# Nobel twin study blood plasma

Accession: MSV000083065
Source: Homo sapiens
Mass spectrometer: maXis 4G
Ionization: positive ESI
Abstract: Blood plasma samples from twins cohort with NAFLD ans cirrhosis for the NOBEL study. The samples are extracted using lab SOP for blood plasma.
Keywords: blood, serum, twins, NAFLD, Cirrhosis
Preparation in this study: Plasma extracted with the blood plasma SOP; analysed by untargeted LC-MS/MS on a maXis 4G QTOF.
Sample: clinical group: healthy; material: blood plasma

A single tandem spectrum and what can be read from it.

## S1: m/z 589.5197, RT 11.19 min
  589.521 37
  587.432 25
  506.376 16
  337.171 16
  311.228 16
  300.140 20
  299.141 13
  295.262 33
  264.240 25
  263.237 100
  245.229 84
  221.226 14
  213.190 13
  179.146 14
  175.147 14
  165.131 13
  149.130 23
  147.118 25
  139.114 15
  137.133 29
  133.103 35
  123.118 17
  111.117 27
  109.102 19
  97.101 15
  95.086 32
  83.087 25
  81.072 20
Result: Best ion formula, uncertain: C38H69O4+.
Peaks: 81.072 C6H9+; 83.087 C6H11+; 95.086 C7H11+; 97.101 C7H13+; 109.102 C8H13+; 111.117 C8H15+; 123.118 C9H15+; 133.103 C10H13+; 137.133 C10H17+; 139.114 C9H15O+; 147.118 C11H15+; 221.226 C16H29+; 245.229 C18H29+; 263.237 C18H31O+; 295.262 C19H35O2+; 589.521 C38H69O4+ precursor
